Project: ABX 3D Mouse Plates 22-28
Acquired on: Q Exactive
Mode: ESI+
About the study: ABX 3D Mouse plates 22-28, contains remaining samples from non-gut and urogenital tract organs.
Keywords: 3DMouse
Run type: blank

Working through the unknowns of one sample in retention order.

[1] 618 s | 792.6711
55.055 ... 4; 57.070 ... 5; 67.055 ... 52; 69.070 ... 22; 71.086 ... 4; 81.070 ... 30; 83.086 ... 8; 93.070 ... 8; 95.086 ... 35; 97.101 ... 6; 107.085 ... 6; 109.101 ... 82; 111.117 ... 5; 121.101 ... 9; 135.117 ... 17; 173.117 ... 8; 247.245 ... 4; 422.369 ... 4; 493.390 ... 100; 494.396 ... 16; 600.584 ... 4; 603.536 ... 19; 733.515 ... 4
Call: Tentative composition C48H90NO7+.
Peak assignments: m/z 55.055 C4H7+; m/z 57.070 C4H9+; m/z 67.055 C5H7+; m/z 69.070 C5H9+; m/z 71.086 C5H11+; m/z 81.070 C6H9+; m/z 83.086 C6H11+; m/z 93.070 C7H9+; m/z 95.086 C7H11+; m/z 97.101 C7H13+; m/z 107.085 C8H11+; m/z 109.101 C8H13+; m/z 111.117 C8H15+; m/z 121.101 C9H13+; m/z 135.117 C10H15+; m/z 173.117 C9H17O3+; m/z 493.390 C30H53O5+; m/z 603.536 C39H71O4+

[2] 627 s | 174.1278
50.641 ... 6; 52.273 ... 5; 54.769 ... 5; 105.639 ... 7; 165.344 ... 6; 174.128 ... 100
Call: Composition C12H16N+; not identified further. This scan alone may not settle the call.

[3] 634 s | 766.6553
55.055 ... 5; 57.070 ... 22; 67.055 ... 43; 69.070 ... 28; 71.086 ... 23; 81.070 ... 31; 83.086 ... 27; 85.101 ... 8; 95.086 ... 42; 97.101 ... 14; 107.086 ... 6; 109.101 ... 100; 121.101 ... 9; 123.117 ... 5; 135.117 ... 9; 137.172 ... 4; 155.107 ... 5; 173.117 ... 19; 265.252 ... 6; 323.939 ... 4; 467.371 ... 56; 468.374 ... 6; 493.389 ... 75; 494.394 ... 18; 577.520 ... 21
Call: Tentative composition C46H88NO7+.
Peak assignments: m/z 55.055 C4H7+; m/z 57.070 C4H9+; m/z 67.055 C5H7+; m/z 69.070 C5H9+; m/z 71.086 C5H11+; m/z 81.070 C6H9+; m/z 83.086 C6H11+; m/z 85.101 C6H13+; m/z 95.086 C7H11+; m/z 97.101 C7H13+; m/z 107.086 C8H11+; m/z 109.101 C8H13+; m/z 121.101 C9H13+; m/z 123.117 C9H15+; m/z 135.117 C10H15+; m/z 155.107 C9H15O2+; m/z 173.117 C9H17O3+; m/z 265.252 C18H33O+; m/z 467.371 C28H51O5+; m/z 493.389 C30H53O5+; m/z 577.520 C37H69O4+

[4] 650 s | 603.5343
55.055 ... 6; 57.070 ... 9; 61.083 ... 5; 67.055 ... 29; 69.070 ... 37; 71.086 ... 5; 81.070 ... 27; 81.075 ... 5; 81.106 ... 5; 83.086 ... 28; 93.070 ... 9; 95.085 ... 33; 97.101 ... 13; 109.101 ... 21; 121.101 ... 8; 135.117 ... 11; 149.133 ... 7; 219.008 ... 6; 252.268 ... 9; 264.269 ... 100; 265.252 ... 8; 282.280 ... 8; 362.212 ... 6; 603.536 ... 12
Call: Composition C39H71O4+; not identified further.
Peak assignments: m/z 55.055 C4H7+; m/z 57.070 C4H9+; m/z 67.055 C5H7+; m/z 69.070 C5H9+; m/z 71.086 C5H11+; m/z 81.070 C6H9+; m/z 83.086 C6H11+; m/z 93.070 C7H9+; m/z 95.085 C7H11+; m/z 97.101 C7H13+; m/z 109.101 C8H13+; m/z 121.101 C9H13+; m/z 135.117 C10H15+; m/z 149.133 C11H17+; m/z 265.252 C18H33O+; m/z 603.536 C39H71O4+ (precursor)

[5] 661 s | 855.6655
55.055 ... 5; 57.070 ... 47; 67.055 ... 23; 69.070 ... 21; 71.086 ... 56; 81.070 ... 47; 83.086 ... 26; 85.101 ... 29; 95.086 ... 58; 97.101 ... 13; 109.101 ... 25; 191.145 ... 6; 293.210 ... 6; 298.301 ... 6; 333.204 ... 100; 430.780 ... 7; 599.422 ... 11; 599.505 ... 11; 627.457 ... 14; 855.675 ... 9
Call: By mass alone: 109.101 C8H13+, 97.101 C7H13+, 95.086 C7H11+, 85.101 C6H13+, 83.086 C6H11+, 81.070 C6H9+, 71.086 C5H11+, 69.070 C5H9+, 67.055 C5H7+, 57.070 C4H9+, 55.055 C4H7+.

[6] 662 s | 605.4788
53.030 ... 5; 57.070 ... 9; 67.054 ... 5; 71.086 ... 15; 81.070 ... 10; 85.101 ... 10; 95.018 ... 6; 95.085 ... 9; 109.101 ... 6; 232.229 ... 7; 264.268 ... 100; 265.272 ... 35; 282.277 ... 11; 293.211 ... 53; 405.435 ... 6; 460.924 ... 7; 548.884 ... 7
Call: Tentative composition C37H65O6+. This scan alone may not settle the call. Much of the strong signal is not assigned to this ion.

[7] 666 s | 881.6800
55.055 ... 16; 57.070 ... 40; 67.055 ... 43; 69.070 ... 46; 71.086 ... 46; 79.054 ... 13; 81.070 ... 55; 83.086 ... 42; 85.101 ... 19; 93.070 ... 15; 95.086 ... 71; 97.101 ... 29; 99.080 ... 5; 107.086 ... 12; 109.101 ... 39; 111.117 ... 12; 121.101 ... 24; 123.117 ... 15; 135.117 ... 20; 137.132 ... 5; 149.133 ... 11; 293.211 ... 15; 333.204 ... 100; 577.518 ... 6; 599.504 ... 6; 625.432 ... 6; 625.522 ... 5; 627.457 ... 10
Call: By mass alone: 149.133 C11H17+, 137.132 C10H17+, 135.117 C10H15+, 123.117 C9H15+, 121.101 C9H13+, 111.117 C8H15+, 109.101 C8H13+, 107.086 C8H11+, 97.101 C7H13+, 95.086 C7H11+, 93.070 C7H9+, 85.101 C6H13+, 83.086 C6H11+, 81.070 C6H9+, 79.054 C6H7+, 71.086 C5H11+, 69.070 C5H9+, 67.055 C5H7+, 57.070 C4H9+, 55.055 C4H7+.

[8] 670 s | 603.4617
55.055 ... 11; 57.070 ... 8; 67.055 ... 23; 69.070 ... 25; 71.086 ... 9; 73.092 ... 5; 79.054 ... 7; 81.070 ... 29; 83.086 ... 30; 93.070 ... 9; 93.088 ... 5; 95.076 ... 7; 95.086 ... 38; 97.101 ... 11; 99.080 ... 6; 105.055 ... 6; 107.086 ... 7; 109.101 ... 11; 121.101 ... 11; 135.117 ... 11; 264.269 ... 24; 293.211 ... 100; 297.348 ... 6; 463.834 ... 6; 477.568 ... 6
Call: Tentative formulas, best first: C37H63O6+ 0.68. If right, neutral C37H62O6, [M+H]+. If C37H63O6+: peaks explained: 293.211 C18H29O3+, 135.117 C10H15+, 121.101 C9H13+, 109.101 C8H13+, 107.086 C8H11+, 105.055 C4H9O3+, 99.080 C6H11O+, 97.101 C7H13+, 95.086 C7H11+, 93.070 C7H9+, 83.086 C6H11+, 81.070 C6H9+, 79.054 C6H7+, 71.086 C5H11+, 69.070 C5H9+, 67.055 C5H7+, 57.070 C4H9+, 55.055 C4H7+.

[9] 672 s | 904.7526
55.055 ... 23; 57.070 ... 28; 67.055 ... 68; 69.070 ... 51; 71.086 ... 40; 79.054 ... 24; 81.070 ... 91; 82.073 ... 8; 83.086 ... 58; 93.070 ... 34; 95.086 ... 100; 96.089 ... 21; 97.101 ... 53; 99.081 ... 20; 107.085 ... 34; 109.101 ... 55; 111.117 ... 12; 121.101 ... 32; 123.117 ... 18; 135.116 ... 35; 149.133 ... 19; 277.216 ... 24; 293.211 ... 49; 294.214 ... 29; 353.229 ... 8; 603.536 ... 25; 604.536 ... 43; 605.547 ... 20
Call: Tentative composition C55H102NO8+.
Peak assignments: m/z 55.055 C4H7+; m/z 57.070 C4H9+; m/z 67.055 C5H7+; m/z 69.070 C5H9+; m/z 71.086 C5H11+; m/z 79.054 C6H7+; m/z 81.070 C6H9+; m/z 83.086 C6H11+; m/z 93.070 C7H9+; m/z 95.086 C7H11+; m/z 97.101 C7H13+; m/z 99.081 C6H11O+; m/z 107.085 C8H11+; m/z 109.101 C8H13+; m/z 111.117 C8H15+; m/z 121.101 C9H13+; m/z 123.117 C9H15+; m/z 135.116 C10H15+; m/z 149.133 C11H17+; m/z 277.216 C18H29O2+; m/z 293.211 C18H29O3+; m/z 603.536 C39H71O4+; m/z 605.547 C39H73O4+

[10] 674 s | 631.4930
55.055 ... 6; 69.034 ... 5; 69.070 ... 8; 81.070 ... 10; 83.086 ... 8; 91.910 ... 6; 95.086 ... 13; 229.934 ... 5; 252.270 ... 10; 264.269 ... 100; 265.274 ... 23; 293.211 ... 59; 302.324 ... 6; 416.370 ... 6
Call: By mass alone: 95.086 C7H11+, 83.086 C6H11+, 81.070 C6H9+, 69.070 C5H9+, 69.034 C4H5O+, 55.055 C4H7+.

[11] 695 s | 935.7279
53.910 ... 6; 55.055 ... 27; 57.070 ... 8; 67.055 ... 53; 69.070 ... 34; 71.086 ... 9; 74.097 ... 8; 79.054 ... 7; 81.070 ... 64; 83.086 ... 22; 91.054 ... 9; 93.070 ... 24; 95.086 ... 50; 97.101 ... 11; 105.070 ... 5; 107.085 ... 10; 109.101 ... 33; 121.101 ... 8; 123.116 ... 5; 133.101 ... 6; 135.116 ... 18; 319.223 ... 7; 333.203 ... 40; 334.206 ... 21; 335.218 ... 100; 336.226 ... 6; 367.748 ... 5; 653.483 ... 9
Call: Likely formula C57H100O8 ([M+Na]+, ion C57H100NaO8+).
Peak assignments: m/z 55.055 C4H7+; m/z 57.070 C4H9+; m/z 67.055 C5H7+; m/z 69.070 C5H9+; m/z 71.086 C5H11+; m/z 79.054 C6H7+; m/z 81.070 C6H9+; m/z 83.086 C6H11+; m/z 91.054 C7H7+; m/z 93.070 C7H9+; m/z 95.086 C7H11+; m/z 97.101 C7H13+; m/z 105.070 C8H9+; m/z 107.085 C8H11+; m/z 109.101 C8H13+; m/z 121.101 C9H13+; m/z 123.116 C9H15+; m/z 133.101 C10H13+; m/z 135.116 C10H15+; m/z 319.223 C18H32NaO3+; m/z 333.203 C18H30NaO4+; m/z 335.218 C18H32NaO4+

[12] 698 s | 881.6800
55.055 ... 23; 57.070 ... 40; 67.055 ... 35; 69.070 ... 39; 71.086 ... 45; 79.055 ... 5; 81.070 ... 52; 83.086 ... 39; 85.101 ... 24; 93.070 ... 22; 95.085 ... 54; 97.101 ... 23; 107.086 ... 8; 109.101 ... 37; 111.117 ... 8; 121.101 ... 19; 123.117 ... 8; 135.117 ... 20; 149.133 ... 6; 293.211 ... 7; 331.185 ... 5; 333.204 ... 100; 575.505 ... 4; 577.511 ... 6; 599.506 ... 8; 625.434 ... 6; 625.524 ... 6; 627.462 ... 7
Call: By mass alone: 149.133 C11H17+, 135.117 C10H15+, 123.117 C9H15+, 121.101 C9H13+, 111.117 C8H15+, 109.101 C8H13+, 107.086 C8H11+, 97.101 C7H13+, 95.085 C7H11+, 93.070 C7H9+, 85.101 C6H13+, 83.086 C6H11+, 81.070 C6H9+, 71.086 C5H11+, 69.070 C5H9+, 67.055 C5H7+, 57.070 C4H9+, 55.055 C4H7+.

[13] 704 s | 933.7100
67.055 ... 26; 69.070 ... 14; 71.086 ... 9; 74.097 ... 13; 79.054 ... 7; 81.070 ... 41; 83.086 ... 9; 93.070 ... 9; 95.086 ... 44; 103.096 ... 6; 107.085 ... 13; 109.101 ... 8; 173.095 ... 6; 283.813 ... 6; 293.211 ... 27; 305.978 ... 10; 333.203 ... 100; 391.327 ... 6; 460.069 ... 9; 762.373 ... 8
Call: By mass alone: 109.101 C8H13+, 107.085 C8H11+, 95.086 C7H11+, 93.070 C7H9+, 83.086 C6H11+, 81.070 C6H9+, 79.054 C6H7+, 74.097 C4H12N+, 71.086 C5H11+, 69.070 C5H9+, 67.055 C5H7+.
